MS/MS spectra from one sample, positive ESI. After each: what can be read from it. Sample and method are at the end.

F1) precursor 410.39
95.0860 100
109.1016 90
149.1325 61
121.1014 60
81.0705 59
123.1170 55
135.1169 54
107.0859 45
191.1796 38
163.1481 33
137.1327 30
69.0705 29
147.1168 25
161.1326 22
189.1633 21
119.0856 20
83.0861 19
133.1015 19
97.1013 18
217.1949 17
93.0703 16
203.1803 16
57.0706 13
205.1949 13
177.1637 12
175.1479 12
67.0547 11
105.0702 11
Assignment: By mass alone: 149.1325 C11H17+, 121.1014 C9H13+, 109.1016 C8H13+, 95.0860 C7H11+, 81.0705 C6H9+. Formula: undetermined. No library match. RT = 8.6 min

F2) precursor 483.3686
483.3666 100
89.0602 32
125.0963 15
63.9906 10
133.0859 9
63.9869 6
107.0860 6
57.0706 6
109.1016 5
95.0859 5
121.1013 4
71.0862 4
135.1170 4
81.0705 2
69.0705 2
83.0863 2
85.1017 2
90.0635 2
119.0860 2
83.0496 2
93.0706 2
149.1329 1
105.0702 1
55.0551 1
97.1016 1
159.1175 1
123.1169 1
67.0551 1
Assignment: By mass alone: 133.0859 C6H13O3+, 125.0963 C8H13O+, 109.1016 C8H13+, 107.0860 C8H11+, 89.0602 C4H9O2+. Commonly read as 133.0859 (polyethylene glycol unit), 89.0602 (polyethylene glycol unit), though other structures fit. Formula: undetermined. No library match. RT = 8.6 min

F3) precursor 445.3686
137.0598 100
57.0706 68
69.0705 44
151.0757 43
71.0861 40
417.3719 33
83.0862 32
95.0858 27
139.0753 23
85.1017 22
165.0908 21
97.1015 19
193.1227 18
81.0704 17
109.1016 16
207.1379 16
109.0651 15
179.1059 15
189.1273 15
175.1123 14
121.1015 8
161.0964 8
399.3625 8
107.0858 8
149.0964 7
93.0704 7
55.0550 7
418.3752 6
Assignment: By mass alone: 151.0757 C9H11O2+, 95.0858 C7H11+, 83.0862 C6H11+, 71.0861 C5H11+, 69.0705 C5H9+. Formula: undetermined. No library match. RT = 8.6 min

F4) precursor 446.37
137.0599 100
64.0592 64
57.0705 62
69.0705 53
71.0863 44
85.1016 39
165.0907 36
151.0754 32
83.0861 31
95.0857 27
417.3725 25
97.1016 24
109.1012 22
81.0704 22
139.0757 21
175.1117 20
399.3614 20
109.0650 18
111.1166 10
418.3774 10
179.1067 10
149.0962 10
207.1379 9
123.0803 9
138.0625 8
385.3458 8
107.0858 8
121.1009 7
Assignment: By mass alone: 97.1016 C7H13+, 95.0857 C7H11+, 85.1016 C6H13+, 83.0861 C6H11+, 69.0705 C5H9+. Formula: undetermined. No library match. RT = 8.7 min

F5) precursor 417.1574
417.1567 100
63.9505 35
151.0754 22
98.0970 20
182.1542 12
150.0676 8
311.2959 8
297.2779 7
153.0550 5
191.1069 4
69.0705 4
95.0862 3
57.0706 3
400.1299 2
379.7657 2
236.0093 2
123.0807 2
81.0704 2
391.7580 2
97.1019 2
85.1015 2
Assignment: By mass alone: 153.0550 C8H9O3+, 123.0807 C8H11O+, 98.0970 C6H12N+, 95.0862 C7H11+, 69.0705 C5H9+. Formula: undetermined. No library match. RT = 8.7 min

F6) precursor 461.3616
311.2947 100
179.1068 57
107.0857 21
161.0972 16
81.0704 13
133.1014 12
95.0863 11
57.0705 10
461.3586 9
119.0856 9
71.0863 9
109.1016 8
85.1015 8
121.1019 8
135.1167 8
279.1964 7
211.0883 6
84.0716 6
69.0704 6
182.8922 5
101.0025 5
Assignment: By mass alone: 133.1014 C10H13+, 119.0856 C9H11+, 107.0857 C8H11+, 81.0704 C6H9+, 57.0705 C4H9+. Formula: undetermined. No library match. RT = 8.7 min

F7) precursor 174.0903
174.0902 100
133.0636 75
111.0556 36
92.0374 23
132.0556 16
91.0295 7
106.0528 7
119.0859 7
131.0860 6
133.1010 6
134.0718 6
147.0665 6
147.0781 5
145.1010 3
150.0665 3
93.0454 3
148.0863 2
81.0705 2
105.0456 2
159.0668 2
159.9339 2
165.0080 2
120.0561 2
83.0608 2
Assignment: By mass alone: 147.0665 C7H7N4+, 134.0718 C7H8N3+, 132.0556 C7H6N3+, 131.0860 C10H11+, 119.0859 C9H11+. Formula: undetermined. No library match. RT = 8.7 min

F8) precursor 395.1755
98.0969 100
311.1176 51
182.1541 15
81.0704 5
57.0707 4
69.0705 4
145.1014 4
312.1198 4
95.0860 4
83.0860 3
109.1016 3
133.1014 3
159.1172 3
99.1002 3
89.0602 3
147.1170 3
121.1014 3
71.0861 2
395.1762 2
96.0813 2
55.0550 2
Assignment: By mass alone: 98.0969 C6H12N+, 81.0704 C6H9+. Formula: undetermined. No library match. RT = 8.7 min

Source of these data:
Source: Euphorbiaceae
Acquired on: Q-Exactive Plus
Preparation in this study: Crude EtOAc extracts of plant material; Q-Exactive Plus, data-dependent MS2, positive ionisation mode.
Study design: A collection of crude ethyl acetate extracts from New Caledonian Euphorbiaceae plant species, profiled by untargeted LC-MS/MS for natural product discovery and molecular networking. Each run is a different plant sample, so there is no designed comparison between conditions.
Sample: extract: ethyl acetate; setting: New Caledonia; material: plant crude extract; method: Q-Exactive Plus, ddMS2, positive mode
Title: New Caledonian Euphorbiaceae part1
MassIVE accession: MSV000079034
